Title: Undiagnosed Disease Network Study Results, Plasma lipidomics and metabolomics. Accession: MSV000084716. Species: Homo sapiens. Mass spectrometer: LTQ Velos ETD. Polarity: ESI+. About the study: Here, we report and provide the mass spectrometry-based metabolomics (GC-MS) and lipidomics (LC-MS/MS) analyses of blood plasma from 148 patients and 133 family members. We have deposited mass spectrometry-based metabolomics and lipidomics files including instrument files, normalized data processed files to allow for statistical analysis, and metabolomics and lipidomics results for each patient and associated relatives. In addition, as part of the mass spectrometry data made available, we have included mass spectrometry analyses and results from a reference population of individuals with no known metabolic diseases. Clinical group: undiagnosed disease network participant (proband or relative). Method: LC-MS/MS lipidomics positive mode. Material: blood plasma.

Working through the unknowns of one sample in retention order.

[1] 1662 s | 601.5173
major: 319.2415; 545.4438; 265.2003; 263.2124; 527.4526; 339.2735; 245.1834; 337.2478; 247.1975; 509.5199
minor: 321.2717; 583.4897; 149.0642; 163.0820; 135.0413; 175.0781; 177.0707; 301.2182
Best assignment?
Best ion formula, uncertain: C39H69O4+. A better scan would help confirm this. Much of the strong signal is not assigned to this ion.

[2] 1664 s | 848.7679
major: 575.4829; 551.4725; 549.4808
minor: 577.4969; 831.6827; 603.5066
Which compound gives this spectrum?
Composition C53H102NO6+; not identified further. A better scan would help confirm this. Much of the strong signal is not assigned to this ion.

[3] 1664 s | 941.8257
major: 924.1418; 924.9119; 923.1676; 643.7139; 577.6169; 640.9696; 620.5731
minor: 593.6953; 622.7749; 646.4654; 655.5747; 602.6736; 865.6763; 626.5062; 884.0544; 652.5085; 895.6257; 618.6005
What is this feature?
Best ion formula, uncertain: C59H109N2O6+. This ion alone may not settle the call.

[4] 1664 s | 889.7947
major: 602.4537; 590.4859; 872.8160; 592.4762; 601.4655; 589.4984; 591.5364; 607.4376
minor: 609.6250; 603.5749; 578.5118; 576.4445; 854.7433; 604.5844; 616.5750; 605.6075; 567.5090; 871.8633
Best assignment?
Best ion formula, uncertain: C55H105N2O6+. This ion alone may not settle the call.

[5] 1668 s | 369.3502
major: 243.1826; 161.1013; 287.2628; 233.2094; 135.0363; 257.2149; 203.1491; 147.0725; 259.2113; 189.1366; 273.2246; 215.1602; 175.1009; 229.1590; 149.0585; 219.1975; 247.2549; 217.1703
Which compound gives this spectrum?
Composition C27H45+; not identified further. A better scan would help confirm this. Much of the strong signal is not assigned to this ion.

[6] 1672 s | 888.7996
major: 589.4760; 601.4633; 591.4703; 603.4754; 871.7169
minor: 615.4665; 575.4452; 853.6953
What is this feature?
Best ion formula, uncertain: C56H106NO6+. Much of the strong signal is not assigned to this ion.

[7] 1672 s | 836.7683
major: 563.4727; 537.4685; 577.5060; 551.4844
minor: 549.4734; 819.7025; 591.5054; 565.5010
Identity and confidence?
Composition C52H102NO6+; not identified further. A better scan would help confirm this. Much of the strong signal is not assigned to this ion.

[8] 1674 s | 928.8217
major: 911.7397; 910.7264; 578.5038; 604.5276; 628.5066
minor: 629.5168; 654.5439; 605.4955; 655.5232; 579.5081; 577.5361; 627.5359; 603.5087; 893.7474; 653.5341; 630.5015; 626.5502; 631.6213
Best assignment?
Best ion formula, uncertain: C59H108NO6+. The selected precursor is its M+2 isotope peak.

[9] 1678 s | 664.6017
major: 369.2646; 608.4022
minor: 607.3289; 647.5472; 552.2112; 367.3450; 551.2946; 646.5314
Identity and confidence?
Best ion formula, uncertain: C45H78NO2+.

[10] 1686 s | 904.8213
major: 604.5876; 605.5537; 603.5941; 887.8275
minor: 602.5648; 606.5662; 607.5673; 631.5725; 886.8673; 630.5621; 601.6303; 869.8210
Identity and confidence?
Best ion formula, uncertain: C57H108NO6+. The selected precursor is its M+2 isotope peak.

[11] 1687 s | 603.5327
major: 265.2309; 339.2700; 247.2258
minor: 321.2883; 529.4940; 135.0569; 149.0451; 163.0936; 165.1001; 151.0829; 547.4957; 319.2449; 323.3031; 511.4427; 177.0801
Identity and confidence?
Best ion formula, uncertain: C39H71O4+. A better scan would help confirm this. Much of the strong signal is not assigned to this ion.

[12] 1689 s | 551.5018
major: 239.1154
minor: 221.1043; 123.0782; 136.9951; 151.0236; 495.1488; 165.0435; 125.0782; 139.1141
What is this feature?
Composition C35H67O4+; not identified further. A better scan would help confirm this. Much of the strong signal is not assigned to this ion.

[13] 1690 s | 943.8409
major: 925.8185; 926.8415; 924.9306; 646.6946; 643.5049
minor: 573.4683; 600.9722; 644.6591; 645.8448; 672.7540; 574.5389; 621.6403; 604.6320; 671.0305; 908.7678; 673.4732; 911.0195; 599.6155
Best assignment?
Best ion formula, uncertain: C59H111N2O6+. This ion alone may not settle the call.

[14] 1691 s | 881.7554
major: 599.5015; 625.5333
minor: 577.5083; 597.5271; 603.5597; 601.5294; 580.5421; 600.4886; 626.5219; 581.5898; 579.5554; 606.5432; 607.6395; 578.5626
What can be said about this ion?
Composition C55H102NaO6+; not identified further. A better scan would help confirm this.

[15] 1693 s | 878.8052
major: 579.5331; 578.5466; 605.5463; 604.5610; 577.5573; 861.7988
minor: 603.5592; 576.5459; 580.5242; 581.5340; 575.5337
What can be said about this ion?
Best ion formula, uncertain: C55H106NO6+. The selected precursor is its M+2 isotope peak.

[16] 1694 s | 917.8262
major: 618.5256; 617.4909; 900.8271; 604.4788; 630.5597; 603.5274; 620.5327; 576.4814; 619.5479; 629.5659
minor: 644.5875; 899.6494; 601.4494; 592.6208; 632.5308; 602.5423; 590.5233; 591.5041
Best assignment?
Best ion formula, uncertain: C57H109N2O6+. This ion alone may not settle the call.

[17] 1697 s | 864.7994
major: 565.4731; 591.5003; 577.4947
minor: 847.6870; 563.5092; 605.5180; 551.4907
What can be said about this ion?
Best ion formula, uncertain: C54H106NO6+. A better scan would help confirm this. Much of the strong signal is not assigned to this ion.

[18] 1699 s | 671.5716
major: 303.2293 [C18H32NaO2+]; 671.5743 [C45H76NaO2+ (precursor)]
minor: 369.3517 [C27H45+]; 161.1324 [C12H17+]; 147.1168 [C11H15+]; 135.1169; 175.1481; 149.1324; 109.1011
Best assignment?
A weak lead: CE 18:2, C45H76O2, [M+Na]+.

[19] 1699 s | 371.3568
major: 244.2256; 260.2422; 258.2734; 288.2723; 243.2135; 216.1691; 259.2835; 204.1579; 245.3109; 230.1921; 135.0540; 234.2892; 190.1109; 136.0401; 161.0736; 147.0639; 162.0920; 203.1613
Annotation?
No annotation.

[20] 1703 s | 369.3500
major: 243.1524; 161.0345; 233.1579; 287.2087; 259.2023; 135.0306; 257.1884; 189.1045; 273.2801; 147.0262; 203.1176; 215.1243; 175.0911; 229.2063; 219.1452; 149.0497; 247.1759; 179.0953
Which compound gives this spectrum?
Best ion formula, uncertain: C27H45+. A better scan would help confirm this. Much of the strong signal is not assigned to this ion.

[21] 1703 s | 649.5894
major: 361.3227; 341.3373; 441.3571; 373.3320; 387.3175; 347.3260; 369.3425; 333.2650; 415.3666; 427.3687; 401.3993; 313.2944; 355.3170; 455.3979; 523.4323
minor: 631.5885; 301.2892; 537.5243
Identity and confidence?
Best ion formula, uncertain: C45H77O2+. A better scan would help confirm this. Much of the strong signal is not assigned to this ion.

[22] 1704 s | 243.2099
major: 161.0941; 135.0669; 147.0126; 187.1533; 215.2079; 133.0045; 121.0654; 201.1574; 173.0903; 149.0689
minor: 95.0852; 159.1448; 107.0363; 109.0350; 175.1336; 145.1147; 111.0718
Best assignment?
Composition C18H27+; not identified further. A better scan would help confirm this. Much of the strong signal is not assigned to this ion.

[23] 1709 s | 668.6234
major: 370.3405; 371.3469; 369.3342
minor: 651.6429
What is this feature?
Best ion formula, uncertain: C45H80NO2+. The selected precursor is its M+2 isotope peak.

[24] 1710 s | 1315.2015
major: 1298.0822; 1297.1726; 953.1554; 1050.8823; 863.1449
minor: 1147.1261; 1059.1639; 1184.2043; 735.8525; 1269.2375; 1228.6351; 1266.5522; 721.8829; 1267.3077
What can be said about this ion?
Composition C90H156NO4+; not identified further. This ion alone may not settle the call.

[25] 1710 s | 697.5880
major: 329.2453 [C20H34NaO2+]; 697.5903 [C47H78NaO2+ (precursor)]
minor: 369.3518 [C27H45+]; 161.1326 [C12H17+]; 147.1169 [C11H15+]; 149.1327; 135.1170
Which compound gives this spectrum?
Likely formula C47H78O2 ([M+Na]+, ion C47H78NaO2+). Class: Steroids and steroid derivatives.
